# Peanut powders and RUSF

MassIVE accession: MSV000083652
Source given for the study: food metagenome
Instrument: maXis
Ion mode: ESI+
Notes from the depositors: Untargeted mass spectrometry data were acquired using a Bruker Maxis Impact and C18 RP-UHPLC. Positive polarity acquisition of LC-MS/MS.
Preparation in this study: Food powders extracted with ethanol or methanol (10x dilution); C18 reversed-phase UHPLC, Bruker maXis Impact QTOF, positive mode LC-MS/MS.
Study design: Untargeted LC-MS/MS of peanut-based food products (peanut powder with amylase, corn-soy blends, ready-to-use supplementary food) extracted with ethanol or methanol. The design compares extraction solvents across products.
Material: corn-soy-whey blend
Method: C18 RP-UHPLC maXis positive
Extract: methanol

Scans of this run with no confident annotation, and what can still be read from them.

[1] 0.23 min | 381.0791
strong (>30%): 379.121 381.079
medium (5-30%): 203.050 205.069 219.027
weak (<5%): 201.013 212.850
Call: Best ion formula, uncertain: C15H18NaO10+. A better scan would help confirm this.

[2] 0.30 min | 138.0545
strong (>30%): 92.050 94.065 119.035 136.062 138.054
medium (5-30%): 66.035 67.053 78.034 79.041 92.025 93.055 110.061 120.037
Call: Composition C7H8NO2+; not identified further. Likely class: Pyridines and derivatives. Estimated probability 1.00.
Annotated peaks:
67.053: C5H7+ (C2HNO2 lost)
78.034: C5H4N+ (C2H4O2 lost)
79.041: C5H5N+•
92.025: C6H4O+•
92.050: C6H6N+ (CH2O2 lost)
94.065: C6H8N+ (CO2 lost)
138.054: C7H8NO2+ (precursor)

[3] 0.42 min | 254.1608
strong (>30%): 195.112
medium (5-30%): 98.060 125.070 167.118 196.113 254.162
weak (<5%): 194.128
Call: Tentatively Verpacamide A, NC(N)=NCCCC1NC(=O)C2CCCN2C1=O or a related isomer (C11H19N5O2, [M+H]+). Likely class: Carboxylic acids and derivatives. Estimated probability 0.58.
Candidates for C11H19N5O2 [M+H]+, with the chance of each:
Verpacamide A, NC(N)=NCCCC1NC(=O)C2CCCN2C1=O 0.58
not listed 0.42
Annotated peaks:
98.060: C5H8NO+
125.070: C6H9N2O+
167.118: C9H15N2O+ (C2H5N3O lost)
194.128: C10H16N3O+ (CH4N2O lost)
195.112: C10H15N2O2+ (CH5N3 lost)
254.162: C11H20N5O2+ (precursor)

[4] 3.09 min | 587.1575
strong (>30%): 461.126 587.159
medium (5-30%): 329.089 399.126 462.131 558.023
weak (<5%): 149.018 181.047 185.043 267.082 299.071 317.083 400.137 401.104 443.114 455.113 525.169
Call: Likely Cc1occc(=O)c1OC1OC(COC(=O)CC(C)(O)CC(=O)O)C(O)C(O)C1OC1OCC(O)(CO)C1O or a close isomer (C23H32O16, [M+Na]+). Likely class: Saccharolipids. Estimated probability 0.70.
Candidates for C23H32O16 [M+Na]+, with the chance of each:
Cc1occc(=O)c1OC1OC(COC(=O)CC(C)(O)CC(=O)O)C(O)C(O)C1OC1OCC(O)(CO)C1O 0.70
not listed 0.30
Annotated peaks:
181.047: C7H10NaO4+
317.083: C11H18NaO9+
401.104: C15H22NaO11+
443.114: C17H24NaO12+
455.113: C18H24NaO12+
587.159: C23H32NaO16+ (precursor)

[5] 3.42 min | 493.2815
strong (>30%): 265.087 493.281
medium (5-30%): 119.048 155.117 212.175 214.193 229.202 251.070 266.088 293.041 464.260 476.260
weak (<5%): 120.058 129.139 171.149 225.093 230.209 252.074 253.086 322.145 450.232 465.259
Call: Tentatively O=C1CC2NCCCNCCCCN(CCCN1)C(=O)C1c3c(cccc32)OC1c1ccc(O)cc1 or a related isomer (C28H36N4O4, [M+H]+). Estimated probability 0.51.
Candidates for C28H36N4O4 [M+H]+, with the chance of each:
O=C1C2c3cc(ccc3OC2c2ccc(O)cc2)C2CC(O)=NCCCN1CCCCNCCCN2 0.27
O=C1CC2NCCCNCCCCN(CCCN1)C(=O)C=Cc1ccc(O)c(c1)Oc1ccc2cc1 0.15
O=C1CC2NCCCNCCCCN(CCCN1)C(=O)C1c3c(cccc32)OC1c1ccc(O)cc1 0.14
not listed 0.44
Annotated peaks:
119.048: C8H7O+
129.139: C7H17N2+
155.117: C8H15N2O+
171.149: C9H19N2O+
212.175: C11H22N3O+
229.202: C11H25N4O+
251.070: C16H11O3+
253.086: C16H13O3+
265.087: C20H11N+•
493.281: C28H37N4O4+ (precursor)

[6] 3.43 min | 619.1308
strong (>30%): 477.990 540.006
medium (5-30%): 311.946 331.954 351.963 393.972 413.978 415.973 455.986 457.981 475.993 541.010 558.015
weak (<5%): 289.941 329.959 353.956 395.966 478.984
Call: Likely inorganic or metal-containing ion. A better scan would help confirm this. Estimated probability 0.70.

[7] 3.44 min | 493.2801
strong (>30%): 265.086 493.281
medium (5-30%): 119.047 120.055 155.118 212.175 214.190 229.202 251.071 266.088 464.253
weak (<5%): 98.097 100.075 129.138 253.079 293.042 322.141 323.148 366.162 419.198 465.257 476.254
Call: Tentatively O=C1C2c3cc(ccc3OC2c2ccc(O)cc2)C2CC(O)=NCCCN1CCCCNCCCN2 or a related isomer (C28H36N4O4, [M+H]+). Estimated probability 0.51.
Candidates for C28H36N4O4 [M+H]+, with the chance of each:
O=C1C2c3cc(ccc3OC2c2ccc(O)cc2)C2CC(O)=NCCCN1CCCCNCCCN2 0.35
O=C1CC2NCCCNCCCCN(CCCN1)C(=O)C=Cc1ccc(O)c(c1)Oc1ccc2cc1 0.12
O=C1CC2NCCCNCCCCN(CCCN1)C(=O)C1c3c(cccc32)OC1c1ccc(O)cc1 0.11
O=C1CC2NCCCCNCCCN(CCCN1)C(=O)C1c3cc2ccc3OC1c1ccc(O)cc1 0.06
not listed 0.36
Annotated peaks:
98.097: C6H12N+
100.075: C5H10NO+
120.055: C6H6N3+
129.138: C7H17N2+
155.118: C8H15N2O+
212.175: C11H22N3O+
214.190: C11H24N3O+
229.202: C11H25N4O+
251.071: C16H11O3+
265.086: C17H13O3+
323.148: C18H19N4O2+
464.253: C27H34N3O4+ (CH3N lost)
476.254: C28H34N3O4+ (NH3 lost)
493.281: C28H37N4O4+ (precursor)

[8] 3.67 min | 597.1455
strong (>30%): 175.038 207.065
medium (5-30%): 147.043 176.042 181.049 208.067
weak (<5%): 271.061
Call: Best ion formula, uncertain: C26H29O16+. Likely class: Organooxygen compounds. Estimated probability 0.79.
Annotated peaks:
147.043: C9H7O2+
175.038: C10H7O3+
181.049: C9H9O4+
207.065: C11H11O4+

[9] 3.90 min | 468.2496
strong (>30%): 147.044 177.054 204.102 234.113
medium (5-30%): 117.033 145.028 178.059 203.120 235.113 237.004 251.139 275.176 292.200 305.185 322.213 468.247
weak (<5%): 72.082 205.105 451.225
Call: Tentatively COc1cc(C=CC(=O)NCCCCN(CCCN)C(=O)C=Cc2ccc(O)cc2)ccc1O or a related isomer (C26H33N3O5, [M+H]+). Likely class: Cinnamic acids and derivatives. Estimated probability 0.53.
Candidates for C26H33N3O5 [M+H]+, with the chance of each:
COc1cc(C=CC(=O)NCCCCN(CCCN)C(=O)C=Cc2ccc(O)cc2)ccc1O 0.12
COc1cc(C=CC(=O)NCCCCNCCCNC(=O)C=Cc2ccc(O)cc2)ccc1O 0.11
COc1cc(C=CC(=O)N(CCCCN)CCCNC(=O)C=Cc2ccc(O)cc2)ccc1O 0.10
COc1cc(C=CC(=O)NCCCNCCCCNC(=O)C=Cc2ccc(O)cc2)ccc1O 0.05
not listed 0.62
Annotated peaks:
117.033: C8H5O+
145.028: C9H5O2+
147.044: C9H7O2+
177.054: C10H9O3+
204.102: C12H14NO2+
234.113: C13H16NO3+
251.139: C13H19N2O3+
275.176: C16H23N2O2+
305.185: C17H25N2O3+
468.247: C26H34N3O5+ (precursor)

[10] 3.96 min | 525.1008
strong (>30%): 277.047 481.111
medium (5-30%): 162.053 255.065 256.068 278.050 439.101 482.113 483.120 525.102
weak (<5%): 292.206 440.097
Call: Likely Malonyldaidzin, O=C(O)CC(=O)OCC1OC(Oc2ccc3c(=O)c(-c4ccc(O)cc4)coc3c2)C(O)C(O)C1O or a close isomer (C24H22O12, [M+Na]+). Estimated probability 0.83.
Candidates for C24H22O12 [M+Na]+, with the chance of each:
Malonyldaidzin, O=C(O)CC(=O)OCC1OC(Oc2ccc3c(=O)c(-c4ccc(O)cc4)coc3c2)C(O)C(O)C1O 0.43
O=C(O)CC(=O)OCC1OC(Oc2cc(O)c3c(=O)c(-c4ccccc4)coc3c2)C(O)C(O)C1O 0.07
not listed 0.50
Annotated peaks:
255.065: C15H11O4+
277.047: C15H10NaO4+
481.111: C23H22NaO10+ (CO2 lost)
525.102: C24H22NaO12+ (precursor)

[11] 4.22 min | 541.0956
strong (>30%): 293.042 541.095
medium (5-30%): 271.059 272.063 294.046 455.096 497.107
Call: Likely Malonylgenistin, O=C(O)CC(=O)OCC1OC(Oc2cc(O)c3c(=O)c(-c4ccc(O)cc4)coc3c2)C(O)C(O)C1O or a close isomer (C24H22O13, [M+Na]+). Estimated probability 0.75.
Candidates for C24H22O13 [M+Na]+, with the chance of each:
Malonylgenistin, O=C(O)CC(=O)OCC1OC(Oc2cc(O)c3c(=O)c(-c4ccc(O)cc4)coc3c2)C(O)C(O)C1O 0.23
O=C(O)CC(=O)OCC1OC(Oc2cc(O)c3c(=O)cc(-c4ccc(O)cc4)oc3c2)C(O)C(O)C1O 0.16
not listed 0.61
Annotated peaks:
271.059: C15H11O5+
293.042: C15H10NaO5+
541.095: C24H22NaO13+ (precursor)

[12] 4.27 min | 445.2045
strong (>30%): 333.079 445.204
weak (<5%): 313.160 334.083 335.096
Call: Tentatively 1-Octen-3-yl primeveroside, C=CC(CCCCC)OC1OC(COC2OCC(O)C(O)C2O)C(O)C(O)C1O or a related isomer (C19H34O10, [M+Na]+). Likely class: Fatty Acyls. Estimated probability 0.63.
Candidates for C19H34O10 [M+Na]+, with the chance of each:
1-Octen-3-yl primeveroside, C=CC(CCCCC)OC1OC(COC2OCC(O)C(O)C2O)C(O)C(O)C1O 0.34
not listed 0.66
Annotated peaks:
333.079: C11H18NaO10+
445.204: C19H34NaO10+ (precursor)

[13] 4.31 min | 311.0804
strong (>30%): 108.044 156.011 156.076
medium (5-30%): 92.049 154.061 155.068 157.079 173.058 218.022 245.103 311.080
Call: Likely Sulfadimethoxine, COc1cc(NS(=O)(=O)c2ccc(N)cc2)nc(OC)n1 (C12H14N4O4S, [M+H]+). Likely class: Benzene and substituted derivatives. Estimated probability 0.79.
Candidates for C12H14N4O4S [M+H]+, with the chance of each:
Sulfadimethoxine, COc1cc(NS(=O)(=O)c2ccc(N)cc2)nc(OC)n1 0.79
sulphamoprine, COc1cc(OC)nc(NS(=O)(=O)c2ccc(N)cc2)n1 0.09
Sulfadoxine, COc1ncnc(NS(=O)(=O)c2ccc(N)cc2)c1OC 0.05
not listed 0.07
Annotated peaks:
92.049: C6H6N+ (piece *c1ccc(N)cc1)
108.044: C6H6NO+
154.061: C6H8N3O2+ (piece *Nc1cc(OC)nc(OC)n1)
156.011: C6H6NO2S+ (piece *S(=O)(=O)c1ccc(N)cc1)
156.076: C6H10N3O2+ (piece *Nc1cc(OC)nc(OC)n1)
218.022: C6H8N3O4S+ (piece *S(=O)(=O)Nc1cc(OC)nc(OC)n1)
245.103: C12H13N4O2+ (H2O2S lost)
311.080: C12H15N4O4S+ (precursor)

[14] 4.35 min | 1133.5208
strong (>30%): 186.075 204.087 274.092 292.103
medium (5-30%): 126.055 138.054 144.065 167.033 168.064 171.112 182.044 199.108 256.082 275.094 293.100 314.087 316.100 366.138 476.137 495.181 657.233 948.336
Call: Low-mass fragments fit 144.065 C6H10NO3+, 126.055 C6H8NO2+. Formula: undetermined. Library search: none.

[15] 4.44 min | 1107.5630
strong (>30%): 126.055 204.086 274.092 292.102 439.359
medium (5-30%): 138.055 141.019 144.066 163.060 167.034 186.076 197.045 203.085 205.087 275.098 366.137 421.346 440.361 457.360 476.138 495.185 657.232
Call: Composition C53H87O24+; not identified further. A better scan would help confirm this. Much of the strong signal is not assigned to this ion.

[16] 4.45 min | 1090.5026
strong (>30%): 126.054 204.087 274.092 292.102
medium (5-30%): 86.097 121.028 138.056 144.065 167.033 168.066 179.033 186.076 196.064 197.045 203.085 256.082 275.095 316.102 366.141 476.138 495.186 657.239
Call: Low-mass fragments fit 144.065 C6H10NO3+, 86.097 C5H12N+. Formula: undetermined. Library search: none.

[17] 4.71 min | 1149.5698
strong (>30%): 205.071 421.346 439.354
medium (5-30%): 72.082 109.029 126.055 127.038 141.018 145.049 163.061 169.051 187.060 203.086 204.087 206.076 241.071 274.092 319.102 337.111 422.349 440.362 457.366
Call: Tentatively CC(=O)OC1C(OC2OC(C)C(O)C(O)C2O)C(C)(C)CC2C3=CCC4C5(C)CCC(OC6OC(C(=O)O)C(O)C(OC7OC(CO)C(O)C7O)C6OC6OC(CO)C(O)C(O)C6O)C(C)(C)C5CCC4(C)C3(C)CC(O)C21CO or a related isomer (C55H88O25, [M+H]+). Estimated probability 0.50.
Annotated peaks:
109.029: C6H5O2+
127.038: C6H7O3+
141.018: C6H5O4+
145.049: C6H9O4+
187.060: C8H11O5+
205.071: C8H13O6+
241.071: C11H13O6+
319.102: C13H19O9+
337.111: C13H21O10+
421.346: C30H45O+
439.354: C30H47O2+
440.362: C30H48O2+•
457.366: C30H49O3+

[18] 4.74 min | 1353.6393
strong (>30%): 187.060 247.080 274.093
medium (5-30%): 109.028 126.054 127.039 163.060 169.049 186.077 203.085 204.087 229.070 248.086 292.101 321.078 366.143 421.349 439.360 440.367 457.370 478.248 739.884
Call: Likely formula C63H100O31 ([M+H]+, ion C63H101O31+). Likely class: Organooxygen compounds. Estimated probability 0.84.
Candidates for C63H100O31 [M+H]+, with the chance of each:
CC(=O)OCC1OC(OC2C(O)COC(OC3C(O)C(C)(C)CC4C5=CCC6C7(C)CCC(OC8OC(C(=O)O)C(O)C(O)C8OC8OC(CO)C(O)C(O)C8OC8OC(CO)C(O)C(O)C8O)C(C)(CO)C7CCC6(C)C5(C)CCC43C)C2O)C(O)C(OC(C)=O)C1O (in silico) 0.10
CC(=O)OCC1OC(OC2C(O)COC(OC3C(O)C(C)(C)CC4C5=CCC6C7(C)CCC(OC8OC(C(=O)O)C(O)C(O)C8OC8OC(CO)C(O)C(O)C8OC8OC(CO)C(O)C(O)C8O)C(C)(CO)C7CCC6(C)C5(C)CCC43C)C2O)C(O)C(O)C1OC(C)=O (in silico) 0.06
not listed 0.84
Annotated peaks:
109.028: C6H5O2+
127.039: C6H7O3+
163.060: C6H11O5+
169.049: C8H9O4+
187.060: C8H11O5+
203.085: C16H11+
229.070: C10H13O6+
247.080: C10H15O7+

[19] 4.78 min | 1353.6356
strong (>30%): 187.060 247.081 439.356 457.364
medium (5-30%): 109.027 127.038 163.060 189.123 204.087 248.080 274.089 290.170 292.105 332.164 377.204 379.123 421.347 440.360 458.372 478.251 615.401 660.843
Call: Likely formula C63H100O31 ([M+H]+, ion C63H101O31+). A better scan would help confirm this. Estimated probability 0.84.
Candidates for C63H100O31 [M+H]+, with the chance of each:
CC(=O)OCC1OC(OC2C(O)COC(OC3C(O)C(C)(C)CC4C5=CCC6C7(C)CCC(OC8OC(C(=O)O)C(O)C(O)C8OC8OC(CO)C(O)C(O)C8OC8OC(CO)C(O)C(O)C8O)C(C)(CO)C7CCC6(C)C5(C)CCC43C)C2O)C(O)C(OC(C)=O)C1O (in silico) 0.08
CC(=O)OCC1OC(OC2C(O)COC(OC3C(O)C(C)(C)CC4C5=CCC6C7(C)CCC(OC8OC(C(=O)O)C(O)C(O)C8OC8OC(CO)C(O)C(O)C8OC8OC(CO)C(O)C(O)C8O)C(C)(CO)C7CCC6(C)C5(C)CCC43C)C2O)C(O)C(O)C1OC(C)=O (in silico) 0.05
not listed 0.87
Annotated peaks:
109.027: C6H5O2+
127.038: C6H7O3+
163.060: C6H11O5+
187.060: C8H11O5+
247.081: C10H15O7+
379.123: C15H23O11+
421.347: C30H45O+
439.356: C30H47O2+
478.251: C33H34O3+•

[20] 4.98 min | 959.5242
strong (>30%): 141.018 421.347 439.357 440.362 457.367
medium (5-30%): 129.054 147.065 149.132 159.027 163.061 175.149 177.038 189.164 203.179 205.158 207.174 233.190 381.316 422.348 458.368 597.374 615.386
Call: Tentatively CC1OC(OC2C(OC3C(OC4CCC5(C)C(CCC6(C)C5CC=C5C7CC(C)(CO)CC(O)C7(C)CCC56C)C4(C)CO)OC(C(=O)O)C(O)C3O)OC(CO)C(O)C2O)C(O)C(O)C1O or a related isomer (C48H78O19, [M+H]+). Estimated probability 0.53.
Candidates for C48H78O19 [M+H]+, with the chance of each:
CC1OC(OC2C(OC3C(OC4CCC5(C)C(CCC6(C)C5CC=C5C7CC(C)(CO)CC(O)C7(C)CCC56C)C4(C)CO)OC(C(=O)O)C(O)C3O)OC(CO)C(O)C2O)C(O)C(O)C1O 0.26
soyasaponin A3, CC1OC(OC2C(OC3C(OC4CCC5(C)C(CCC6(C)C5CC=C5C7CC(C)(C)C(O)C(O)C7(C)CCC56C)C4(C)CO)OC(C(=O)O)C(O)C3O)OC(CO)C(O)C2O)C(O)C(O)C1O 0.11
CC1OC(OC2C(OC3C(OC4CCC5(C)C(CCC6(C)C5CC=C5C7CC(C)(CO)C(C)C(O)C7(C)CCC56C)C4CO)OC(C(=O)O)C(O)C3O)OC(CO)C(O)C2O)C(O)C(O)C1O 0.05
not listed 0.58
Annotated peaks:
129.054: C6H9O3+
141.018: C6H5O4+
147.065: C6H11O4+
149.132: C11H17+
175.149: C13H19+
177.038: C6H9O6+
189.164: C14H21+
203.179: C15H23+
205.158: C14H21O+
207.174: C14H23O+
233.190: C16H25O+
381.316: C27H41O+
421.347: C30H45O+
439.357: C30H47O2+
457.367: C30H49O3+
615.386: C36H55O8+

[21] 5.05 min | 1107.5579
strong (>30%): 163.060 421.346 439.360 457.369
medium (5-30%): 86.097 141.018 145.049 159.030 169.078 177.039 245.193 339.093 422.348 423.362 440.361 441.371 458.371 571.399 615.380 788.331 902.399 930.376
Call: Low-mass fragments fit 86.097 C5H12N+. Formula: undetermined. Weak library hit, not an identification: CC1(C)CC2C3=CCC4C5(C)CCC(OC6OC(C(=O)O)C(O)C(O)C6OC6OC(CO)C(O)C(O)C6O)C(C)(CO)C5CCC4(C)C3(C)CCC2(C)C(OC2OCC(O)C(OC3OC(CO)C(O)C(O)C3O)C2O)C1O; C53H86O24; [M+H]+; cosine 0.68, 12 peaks.

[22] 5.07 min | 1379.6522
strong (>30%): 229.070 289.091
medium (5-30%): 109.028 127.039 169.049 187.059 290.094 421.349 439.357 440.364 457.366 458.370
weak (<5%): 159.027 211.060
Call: Best ion formula, uncertain: C65H103O31+. Estimated probability 0.69.
Annotated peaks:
109.028: C6H5O2+
127.039: C6H7O3+
169.049: C8H9O4+
187.059: C8H11O5+
211.060: C10H11O5+
229.070: C10H13O6+
289.091: C12H17O8+
439.357: C30H47O2+
457.366: C30H49O3+
